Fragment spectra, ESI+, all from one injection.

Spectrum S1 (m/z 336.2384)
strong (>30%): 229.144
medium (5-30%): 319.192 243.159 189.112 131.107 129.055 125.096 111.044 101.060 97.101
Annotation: Likely formula C16H30O6 ([M+NH4]+, ion C16H34NO6+). Some main peaks are unassigned, so the spectrum may be mixed. Retention time: 8.6 min.

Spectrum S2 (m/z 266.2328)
strong (>30%): 249.206 [C13H29O4+ (NH3 lost)] 173.154 [C10H21O2+ (piece *C(C)COC(C)COCCCC)] 117.091 [C6H13O2+ (piece *CC(C)OCC(C)O)] 115.112 [C7H15O+ (piece *C(C)COCCCC)]
medium (5-30%): 101.096 [C6H13O+] 97.101 [C7H13+] 75.100
weak (<5%): 217.107 175.133
Annotation: Likely Tri(propylene glycol) butyl ether, CCCCOCC(C)OCC(C)OCC(C)O (C13H28O4, [M+NH4]+). Retention time: 8.3 min.
Chance of each structure for C13H28O4 [M+NH4]+: Tri(propylene glycol) butyl ether, CCCCOCC(C)OCC(C)OCC(C)O, p=0.71; 3-[3-(3-butoxypropoxy)propoxy]propan-1-ol, CCCCOCCCOCCCOCCCO, p=0.08; none of these, p=0.21

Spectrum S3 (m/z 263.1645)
strong (>30%): 263.165 [C16H23O3+ (precursor)] 245.154 [C16H21O2+ (H2O lost)] 126.092
medium (5-30%): 221.153 [C14H21O2+ (C2H2O lost)] 203.143 [C14H19O+ (C2H4O2 lost)] 191.107 [C12H15O2+ (C4H8O lost)] 186.121 163.112 [C11H15O+] 127.095 99.044 [C5H7O2+]
Annotation: Composition C16H23O3+; not identified further. Retention time: 8.6 min.

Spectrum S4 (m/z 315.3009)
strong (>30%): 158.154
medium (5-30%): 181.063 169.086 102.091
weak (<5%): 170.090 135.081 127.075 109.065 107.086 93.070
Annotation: Possibly a dimer of the ion at 158.154. By mass alone: 158.154 C9H20NO+, 102.091 C5H12NO+. Formula candidates: C18H39N2O2+ (59% of fragment height). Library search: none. Retention time: 8.3 min.

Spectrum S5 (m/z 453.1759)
strong (>30%): 453.174 [C22H29O10+ (precursor)] 237.076 [C12H13O5+] 193.050 [C10H9O4+] 155.071 [C8H11O3+]
medium (5-30%): 409.150 [C20H25O9+ (C2H4O lost)] 281.102 [C14H17O6+] 255.087 [C12H15O6+] 149.024 [C8H5O3+] 111.044 [C6H7O2+] 83.049 [C5H7O+]
Annotation: Ion formula probably C22H29O10+. Retention time: 8.7 min.

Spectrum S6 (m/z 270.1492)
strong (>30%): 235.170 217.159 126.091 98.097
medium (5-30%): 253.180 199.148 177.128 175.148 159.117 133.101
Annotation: Ion formula probably C17H20NO2+. Another ion of the same compound would help confirm this. Retention time: 9.0 min.

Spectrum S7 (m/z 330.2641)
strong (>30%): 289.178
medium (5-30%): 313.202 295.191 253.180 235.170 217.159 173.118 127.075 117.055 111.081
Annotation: Ion formula probably C18H36NO4+. Some main peaks are unassigned, so the spectrum may be mixed. Retention time: 8.3 min.

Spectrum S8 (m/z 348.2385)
strong (>30%): 169.086 [C9H13O3+] 113.060 [C6H9O2+]
medium (5-30%): 331.191 163.133 [C8H19O3+] 151.076 [C9H11O2+] 133.065 [C9H9O+] 126.091 125.060 [C7H9O2+] 123.080 [C8H11O+] 89.060 [C4H9O2+]
Annotation: Ion formula probably C17H34NO6+. Retention time: 8.7 min.

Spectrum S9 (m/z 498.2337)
strong (>30%): 453.175 [C22H29O10+ (C2H7N lost)] 155.070 [C8H11O3+]
medium (5-30%): 498.230 [C24H36NO10+ (precursor)] 261.134 [C12H21O6+] 217.108 [C10H17O5+] 173.081 [C8H13O4+] 149.023 [C8H5O3+] 115.075 [C6H11O2+] 111.044 [C6H7O2+] 99.044 [C5H7O2+]
Annotation: Ion formula probably C24H36NO10+. A better scan would help confirm this. Retention time: 8.3 min.

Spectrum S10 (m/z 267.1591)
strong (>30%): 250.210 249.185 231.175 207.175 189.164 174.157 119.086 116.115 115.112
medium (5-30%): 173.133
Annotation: Likely formula C15H22O4 ([M+H]+, ion C15H23O4+). Some main peaks are unassigned, so the spectrum may be mixed. Retention time: 8.2 min.

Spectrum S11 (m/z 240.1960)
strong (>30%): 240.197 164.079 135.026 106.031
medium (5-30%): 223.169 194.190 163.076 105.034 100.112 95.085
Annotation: Composition C14H26NO2+; not identified further. Retention time: 8.2 min.

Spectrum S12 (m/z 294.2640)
strong (>30%): 249.206 [C13H29O4+ (C2H7N lost)] 173.154 117.091 [C6H13O2+] 115.112 [C7H15O+]
medium (5-30%): 294.263 [C15H36NO4+ (precursor)] 181.087 101.096 [C6H13O+]
weak (<5%): 171.138 126.091 97.101 [C7H13+]
Annotation: Likely formula C15H32O4 ([M+NH4]+, ion C15H36NO4+). Retention time: 8.2 min.
Chance of each structure for C15H32O4 [M+NH4]+: 1-[2-[2-(2-ethoxypropoxy)propoxy]propoxy]butane, CCCCOCC(C)OCC(C)OCC(C)OCC, p=0.11; none of these, p=0.89

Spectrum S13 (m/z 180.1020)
strong (>30%): 180.102 [C10H14NO2+ (precursor)] 152.071 [C8H10NO2+ (C2H4 lost)]
medium (5-30%): 165.079 [C9H11NO2+•] 137.047 [C7H7NO2+•]
weak (<5%): 134.060 120.045 [C7H6NO+ (C3H8O lost)] 108.081
Annotation: Tentatively ethyl 4-(methylamino)benzoate, CCOC(=O)c1ccc(NC)cc1 (C10H13NO2, [M+H]+). Retention time: 8.3 min.
Chance of each structure for C10H13NO2 [M+H]+: ethyl 4-(methylamino)benzoate, CCOC(=O)c1ccc(NC)cc1, p=0.54; none of these, p=0.46

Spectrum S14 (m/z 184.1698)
strong (>30%): 184.169 [C11H22NO+ (precursor)]
medium (5-30%): 170.117 149.133 [C11H17+ (H2O + NH3 lost)] 141.139 124.112 [C8H14N+ (C3H8O lost)] 114.091 [C6H12NO+ (C5H10 lost)] 113.107 102.091 [C5H12NO+ (C6H10 lost)] 96.081 [C6H10N+ (C5H12O lost)] 83.086 [C6H11+]
Annotation: Composition C11H22NO+; not identified further. Retention time: 8.4 min.

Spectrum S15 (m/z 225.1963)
strong (>30%): 225.196 [C13H25N2O+ (precursor)] 100.112 [C6H14N+]
medium (5-30%): 207.138 193.123 149.096 149.060 147.117 [C11H15+ (C2H10N2O lost)] 143.118 [C7H15N2O+ (C6H10 lost)] 133.101 [C10H13+ (C3H12N2O lost)] 121.065 [C8H9O+]
Annotation: Tentatively Dicyclohexylurea, O=C(NC1CCCCC1)NC1CCCCC1 or a related isomer (C13H24N2O, [M+H]+). Retention time: 8.6 min.
Chance of each structure for C13H24N2O [M+H]+: Dicyclohexylurea, O=C(NC1CCCCC1)NC1CCCCC1, p=0.18; none of these, p=0.82

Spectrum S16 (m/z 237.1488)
strong (>30%): 237.149 [C14H21O3+ (precursor)] 219.138 [C14H19O2+ (H2O lost)] 192.139 119.049 [C8H7O+] 109.065 [C7H9O+]
medium (5-30%): 173.133 [C13H17+ (CH2O2 + H2O lost)] 159.117 [C12H15+ (C2H6O3 lost)] 149.024 93.070 [C7H9+] 81.070 [C6H9+]
Annotation: Likely formula C14H20O3 ([M+H]+, ion C14H21O3+). Retention time: 8.4 min.

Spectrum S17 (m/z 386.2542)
strong (>30%): 207.102 [C12H15O3+] 177.128 [C12H17O+ (piece *Cc1cc(C)c(O)c(C(C)(C)C)c1)] 87.044 [C4H7O2+]
medium (5-30%): 313.165 [C16H25O6+ (piece *c1cc(CCC(=O)OCCOCCOCCO)cc(C)c1O)] 263.164 163.076 [C10H11O2+] 121.065 [C8H9O+]
weak (<5%): 219.138 133.086 89.060
Annotation: Likely Cc1cc(CCC(=O)OCCOCCOCCO)cc(C(C)(C)C)c1O (C20H32O6, [M+NH4]+). Retention time: 8.9 min.
Chance of each structure for C20H32O6 [M+NH4]+: Cc1cc(CCC(=O)OCCOCCOCCO)cc(C(C)(C)C)c1O, p=0.80; none of these, p=0.20

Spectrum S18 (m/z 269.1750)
strong (>30%): 126.092 111.044 [C6H7O2+]
medium (5-30%): 233.154 [C15H21O2+ (2 H2O lost)] 219.138 [C14H19O2+ (CH6O2 lost)] 159.117 [C12H15+] 121.101 [C9H13+] 119.086 [C9H11+] 114.092 98.097 83.049 [C5H7O+]
Annotation: Likely formula C15H24O4 ([M+H]+, ion C15H25O4+). Retention time: 8.8 min.

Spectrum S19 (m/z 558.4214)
strong (>30%): 175.133 [C9H19O3+] 117.091 [C6H13O2+]
medium (5-30%): 233.175 [C12H25O4+] 115.076 [C6H11O2+] 99.081 [C6H11O+]
weak (<5%): 541.394 [C27H57O10+ (NH3 lost)] 155.070 [C8H11O3+] 101.096 [C6H13O+] 97.065 89.060
Annotation: Tentatively PPG (9), CC(O)COC(C)COC(C)COC(C)COC(C)COC(C)COC(C)COC(C)COC(C)CO (C27H56O10, [M+NH4]+). Retention time: 8.5 min.
Chance of each structure for C27H56O10 [M+NH4]+: PPG (9), CC(O)COC(C)COC(C)COC(C)COC(C)COC(C)COC(C)COC(C)COC(C)CO, p=0.67; none of these, p=0.33

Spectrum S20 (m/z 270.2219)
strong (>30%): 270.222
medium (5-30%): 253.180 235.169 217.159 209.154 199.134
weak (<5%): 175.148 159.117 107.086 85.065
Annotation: By mass alone: 159.117 C12H15+, 107.086 C8H11+. Formula: undetermined. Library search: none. Retention time: 8.5 min.

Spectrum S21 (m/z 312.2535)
strong (>30%): 277.180 249.185 [C16H25O2+ (C2H9NO lost)] 161.060
medium (5-30%): 231.174 [C16H23O+ (C2H11NO2 lost)] 149.096 [C10H13O+] 137.096 [C9H13O+] 126.091 119.086 [C9H11+] 109.101 [C8H13+] 107.086 [C8H11+]
Annotation: Ion formula probably C18H34NO3+. Retention time: 8.4 min.

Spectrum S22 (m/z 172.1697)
strong (>30%): 172.170 [C10H22NO+ (precursor)]
medium (5-30%): 130.159 [C8H20N+ (C2H2O lost)] 116.107 [C6H14NO+ (C4H8 lost)]
Annotation: Likely formula C10H21NO ([M+H]+, ion C10H22NO+). Class: Carboxylic acids and derivatives. Retention time: 8.5 min.
Chance of each structure for C10H21NO [M+H]+: N,N-Dibutylacetamide, CCCCN(CCCC)C(C)=O, p=0.39; none of these, p=0.61

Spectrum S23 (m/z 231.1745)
strong (>30%): 231.175 [C16H23O+ (precursor)] 173.133 [C13H17+ (C3H6O lost)] 131.126 130.123
medium (5-30%): 213.128 175.112 [C12H15O+ (C4H8 lost)] 173.097 [C12H13O+ (C4H10 lost)] 171.118 147.081 [C10H11O+ (C6H12 lost)] 95.086 [C7H11+]
Annotation: Composition C16H23O+; not identified further. Retention time: 8.3 min.

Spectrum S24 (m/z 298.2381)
strong (>30%): 185.165 126.091 [C7H12NO+] 114.091 [C6H12NO+] 98.097 [C6H12N+]
medium (5-30%): 281.176 263.165 235.169 [C15H23O2+ (C2H9NO lost)] 156.139 [C9H18NO+] 128.143 [C8H18N+] 107.086 [C8H11+]
Annotation: Ion formula probably C17H32NO3+. Retention time: 9.0 min.

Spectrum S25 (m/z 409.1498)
strong (>30%): 409.149 [C20H25O9+ (precursor)] 281.102 [C14H17O6+] 237.076 [C12H13O5+] 193.050 [C10H9O4+] 155.071 [C8H11O3+]
medium (5-30%): 365.122 [C18H21O8+ (C2H4O lost)] 149.023 [C8H5O3+] 127.076 [C7H11O2+] 111.044 [C6H7O2+] 83.049 [C5H7O+]
Annotation: Tentatively O=C1CCCCC(=O)OCCOC(=O)c2ccccc2C(=O)OCCOCCO1 or a related isomer (C20H24O9, [M+H]+). Retention time: 8.8 min.
Chance of each structure for C20H24O9 [M+H]+: O=C1CCCCC(=O)OCCOC(=O)c2ccccc2C(=O)OCCOCCO1, p=0.13; O=C1CCCCC(=O)OCCOC(=O)c2cccc(c2)C(=O)OCCOCCO1, p=0.11; none of these, p=0.76

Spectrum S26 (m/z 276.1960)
strong (>30%): 191.107 [C12H15O2+ (C5H11N lost)] 163.112 [C11H15O+] 151.097 126.091 [C7H12NO+] 98.097 [C6H12N+] 89.060
medium (5-30%): 135.080 [C9H11O+] 133.086 114.092 [C6H12NO+] 112.076 [C6H10NO+]
Annotation: Ion formula probably C17H26NO2+. Retention time: 8.3 min.

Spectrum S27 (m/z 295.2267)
strong (>30%): 250.210 174.157 173.154 [C10H21O2+] 121.101 [C9H13+] 116.115 115.112 [C7H15O+] 107.086 [C8H11+] 99.044 [C5H7O2+]
medium (5-30%): 149.096 [C10H13O+] 93.070 [C7H9+]
Annotation: Composition C18H31O3+; not identified further. Retention time: 8.2 min.

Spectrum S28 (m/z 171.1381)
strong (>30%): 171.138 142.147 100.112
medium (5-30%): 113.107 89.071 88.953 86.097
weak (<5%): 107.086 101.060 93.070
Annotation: Likely formula C10H18O2 ([M+H]+, ion C10H19O2+). Some main peaks are unassigned, so the spectrum may be mixed. Retention time: 8.9 min.

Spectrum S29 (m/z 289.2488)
strong (>30%): 212.165 [C12H22NO2+ (C3H11NO lost)]
medium (5-30%): 271.169 245.175 244.191 [C13H26NO3+ (C2H7N lost)] 166.159 149.133 [C11H17+] 125.096 [C8H13O+] 90.977 85.065 [C5H9O+] 83.086 [C6H11+]
Annotation: Ion formula probably C15H33N2O3+. Retention time: 8.4 min.

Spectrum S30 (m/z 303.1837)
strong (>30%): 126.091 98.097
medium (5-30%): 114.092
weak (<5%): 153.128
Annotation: By mass alone: 126.091 C7H12NO+, 114.092 C6H12NO+, 98.097 C6H12N+. Formula: undetermined. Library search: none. Retention time: 8.5 min.

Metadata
Source given for the study: environmental samples
Instrument: Q Exactive
Material: reef water dissolved organic matter
Setting: coral reef
Data set: Moorea2021 Diel PearlJam Recharge
Keywords: Coral reefs, DOM
